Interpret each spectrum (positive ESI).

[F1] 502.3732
89.0605	7
97.0992	9
121.0622	26
125.0961	7	C8H13O+
127.1100	6
133.0858	46
161.0774	6
165.0898	9	C10H13O2+
177.1103	19
201.1441	7
209.1140	12
210.1114	7	C11H16NO3+
241.2138	7	C15H29O2+
247.2077	21
248.2104	11
252.1669	7
253.1428	10	C14H21O4+
291.2307	17
311.2927	13	C20H39O2+
315.2287	10
316.1972	6
335.2834	6
345.7639	6
359.2081	26	C18H31O7+
417.2625	6
421.2711	6
421.3556	34	C26H47NO3+•
422.3483	13	C22H48NO6+ (C5H4O lost)
451.3172	9
485.3474	100	C27H49O7+ (NH3 lost)
486.3528	43
487.3525	10
499.2821	7
499.3630	80
500.3690	50
502.3714	83	C27H52NO7+ (precursor)
Call: Best ion formula, uncertain: C27H52NO7+. Eluted at 402 s.

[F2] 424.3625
133.0872	8
134.0870	6
239.1475	19	C10H23O6+
322.3091	10	C21H40NO+
324.3233	4	C21H42NO+
407.3373	100	C22H47O6+ (NH3 lost)
408.3393	28
409.3391	6
424.3644	21	C22H50NO6+ (precursor)
Call: Likely Laureth-5, CCCCCCCCCCCCOCCOCCOCCOCCOCCO or a close isomer (C22H46O6, [M+NH4]+). Eluted at 390 s.
Structure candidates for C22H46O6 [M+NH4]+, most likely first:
- Laureth-5, CCCCCCCCCCCCOCCOCCOCCOCCOCCO 82%
- other 18%

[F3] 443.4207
324.3260	100	C21H42NO+
325.3305	20
443.4212	68	C26H55N2O3+ (precursor)
Call: Best ion formula, uncertain: C26H55N2O3+. Class: Fatty Acyls. Eluted at 384 s.
Structure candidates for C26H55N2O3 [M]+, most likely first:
- CCCCCCCCCCCCCCCCCC(=O)NCCC[N+](C)(C)CC(O)CO 49%
- other 51%

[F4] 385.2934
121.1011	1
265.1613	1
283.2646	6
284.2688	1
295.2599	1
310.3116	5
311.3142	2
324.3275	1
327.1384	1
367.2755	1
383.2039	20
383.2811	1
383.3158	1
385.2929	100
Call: Best ion formula, uncertain: C20H42NaO5+. Another ion of the same compound would help confirm this. Eluted at 391 s.

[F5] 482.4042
89.0588	5
133.0853	19
177.1122	13
283.1759	16	C12H27O7+
465.3776	100	C25H53O7+ (NH3 lost)
466.3820	31
467.3846	5
482.4045	73	C25H56NO7+ (precursor)
Call: Likely formula C25H52O7 ([M+NH4]+, ion C25H56NO7+). Class: Organooxygen compounds. Eluted at 410 s.
Structure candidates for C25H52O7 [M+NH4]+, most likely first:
- CCCCCCCCCCCCCOCCOCCOCCOCCOCCOCCO 33%
- CC(C)CCCCCCCCCCOCCOCCOCCOCCOCCOCCO 15%
- other 52%

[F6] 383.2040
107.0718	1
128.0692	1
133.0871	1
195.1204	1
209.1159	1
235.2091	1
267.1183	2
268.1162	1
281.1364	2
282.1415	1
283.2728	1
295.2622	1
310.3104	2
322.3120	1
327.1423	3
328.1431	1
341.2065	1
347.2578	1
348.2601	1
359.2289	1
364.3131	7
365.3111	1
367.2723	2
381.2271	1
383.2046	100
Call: Best ion formula, uncertain: C18H32NaO7+. Eluted at 389 s.

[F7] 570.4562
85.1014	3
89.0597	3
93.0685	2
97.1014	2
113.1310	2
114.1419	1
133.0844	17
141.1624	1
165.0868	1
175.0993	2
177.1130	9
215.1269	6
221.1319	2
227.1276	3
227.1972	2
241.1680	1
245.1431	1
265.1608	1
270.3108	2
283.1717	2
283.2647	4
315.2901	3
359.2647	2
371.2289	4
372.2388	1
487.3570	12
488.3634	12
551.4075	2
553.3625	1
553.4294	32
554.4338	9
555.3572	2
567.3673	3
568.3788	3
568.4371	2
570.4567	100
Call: Precursor loses NH3 to 553.4294. Low-mass fragments fit 113.1310 C8H17+, 97.1014 C7H13+, 89.0597 C4H9O2+, 85.1014 C6H13+. No formula scored well. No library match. Eluted at 403 s.

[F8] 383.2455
89.0583	7	C4H9O2+
107.0698	100	C4H11O3+
187.0285	17
303.2886	13	C18H39O3+ (SO3 lost)
324.3259	40
325.3321	3
364.3125	4
383.2491	3	C18H39O6S+ (precursor)
Call: Likely 2-(2-tetradecoxyethoxy)ethyl hydrogen sulfate, CCCCCCCCCCCCCCOCCOCCOS(=O)(=O)O or a close isomer (C18H38O6S, [M+H]+). Class: Organic sulfuric acids and derivatives. This scan alone may not settle the call. Eluted at 405 s.
Structure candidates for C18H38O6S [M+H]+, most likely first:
- 2-(2-tetradecoxyethoxy)ethyl hydrogen sulfate, CCCCCCCCCCCCCCOCCOCCOS(=O)(=O)O 70%
- other 30%

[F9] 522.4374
133.0866	7
145.1223	100	C8H17O2+
146.1266	4
217.1819	6
289.2363	13	C16H33O4+
327.1988	5
361.2957	3
505.4092	17	C28H57O7+ (NH3 lost)
506.4126	7
509.4099	10
519.3296	3
522.4336	9	C28H60NO7+ (precursor)
Call: Tentatively 1,6,11,16,21,26,31-heptaoxacyclopentatriacontane, C1CCOCCCCOCCCCOCCCCOCCCCOCCCCOCCCCOC1 (C28H56O7, [M+NH4]+). Eluted at 422 s.
Structure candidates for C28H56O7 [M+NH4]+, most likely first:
- 1,6,11,16,21,26,31-heptaoxacyclopentatriacontane, C1CCOCCCCOCCCCOCCCCOCCCCOCCCCOCCCCOC1 60%
- other 40%

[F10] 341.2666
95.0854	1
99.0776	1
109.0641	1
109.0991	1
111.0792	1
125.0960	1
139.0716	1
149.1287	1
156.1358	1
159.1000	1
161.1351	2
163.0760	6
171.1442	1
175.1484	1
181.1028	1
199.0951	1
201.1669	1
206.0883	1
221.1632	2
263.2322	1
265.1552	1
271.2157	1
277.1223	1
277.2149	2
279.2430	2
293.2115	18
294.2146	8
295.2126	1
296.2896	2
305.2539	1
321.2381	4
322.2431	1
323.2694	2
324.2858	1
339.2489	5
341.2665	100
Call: Best ion formula, uncertain: C18H38NaO4+. Another ion of the same compound would help confirm this. Eluted at 421 s.

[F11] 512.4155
89.0608	9
99.0455	3
99.1168	4	C7H15+
117.0904	3	C6H13O2+
121.0636	4	C8H9O+
127.1478	3	C9H19+
133.0854	28	C6H13O3+
134.0920	3
137.0956	2
177.1138	13	C11H15NO+•
178.1118	3
221.1395	3	C10H21O5+
227.1284	3	C12H19O4+
227.2033	8
239.1269	3	C13H19O4+
239.1536	2
245.1399	2
247.2054	3	C17H27O+
257.2439	5
283.1736	2
301.2711	5
302.2817	2
313.2750	2
327.2011	16	C14H31O8+
397.2692	11
430.3157	3
435.3632	5
493.3509	2
495.3899	63	C26H55O8+ (NH3 lost)
495.4754	2
496.3909	24
497.3924	4
509.3177	3
510.3575	4
510.4182	3
512.4160	100	C26H58NO8+ (precursor)
Call: Tentatively Dodecylheptaglycol, CCCCCCCCCCCCOCCOCCOCCOCCOCCOCCOCCO or a related isomer (C26H54O8, [M+NH4]+). Class: Organooxygen compounds. Eluted at 390 s.
Structure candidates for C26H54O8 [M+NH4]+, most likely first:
- Dodecylheptaglycol, CCCCCCCCCCCCOCCOCCOCCOCCOCCOCCOCCO 65%
- other 35%

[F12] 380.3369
89.0580	5
133.0844	7
177.1117	6
185.0795	5
195.1245	13
281.2447	4	C18H33O2+ (C2H13NO3 lost)
363.3094	100	C20H43O5+ (NH3 lost)
364.3161	21
380.3357	14	C20H46NO5+ (precursor)
Call: Likely 3,6,9,12-Tetraoxatetracosan-1-ol, CCCCCCCCCCCCOCCOCCOCCOCCO or a close isomer (C20H42O5, [M+NH4]+). Class: Organooxygen compounds. Eluted at 396 s.
Structure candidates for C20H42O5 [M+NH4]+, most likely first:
- 3,6,9,12-Tetraoxatetracosan-1-ol, CCCCCCCCCCCCOCCOCCOCCOCCO 82%
- other 18%

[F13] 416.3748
163.0753	4
271.1488	2
283.2634	81	C18H35O2+
284.2711	13
297.2790	52	C19H37O2+
298.2809	9
397.2943	5
414.3594	9
416.3745	100	C24H50NO4+ (precursor)
Call: Best ion formula, uncertain: C24H50NO4+. This scan alone may not settle the call. Eluted at 398 s.

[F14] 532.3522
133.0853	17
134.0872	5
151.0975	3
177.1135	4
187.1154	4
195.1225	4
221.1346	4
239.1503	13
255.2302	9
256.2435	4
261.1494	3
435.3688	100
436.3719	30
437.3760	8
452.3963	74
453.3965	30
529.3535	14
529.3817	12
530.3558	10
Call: Tentatively CCCCCCCCCCCCCCOCCOCCOCCOCCOCCOS(=O)(=O)O or a related isomer (C24H50O9S, [M+NH4]+). Eluted at 422 s.

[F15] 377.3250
85.1005	5	C6H13+
89.0588	12
99.1150	2
113.1295	3
117.0910	2
127.1514	2
133.0869	21
151.1002	2
159.1184	2
177.1107	5
195.1229	56	C8H19O5+
196.1214	4
271.2601	2
288.1497	2
295.2575	4
319.2786	2
363.3101	47	C20H43O5+ (CH2 lost)
375.2205	2
375.2536	2
377.3250	100	C21H45O5+ (precursor)
Call: Best ion formula, uncertain: C21H45O5+. Class: Organooxygen compounds. Eluted at 415 s.
Structure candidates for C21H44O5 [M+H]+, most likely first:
- 2-[2-[2-(2-tridecoxyethoxy)ethoxy]ethoxy]ethanol, CCCCCCCCCCCCCOCCOCCOCCOCCO 38%
- other 62%

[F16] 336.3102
89.0591	9
133.0851	10
151.0960	41	C6H15O4+
152.1013	3
319.2831	100	C18H39O4+ (NH3 lost)
320.2885	23
Call: Likely Triethylene Glycol Monododecyl Ether, CCCCCCCCCCCCOCCOCCOCCO or a close isomer (C18H38O4, [M+NH4]+). Class: Organooxygen compounds. Eluted at 415 s.
Structure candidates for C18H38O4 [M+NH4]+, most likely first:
- Triethylene Glycol Monododecyl Ether, CCCCCCCCCCCCOCCOCCOCCO 80%
- other 20%

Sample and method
Study organism: Homo sapiens
MS platform: maXis
Preparation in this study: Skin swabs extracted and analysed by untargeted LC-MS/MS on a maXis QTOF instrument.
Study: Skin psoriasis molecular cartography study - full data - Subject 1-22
Tags: Skin, Psoriasis
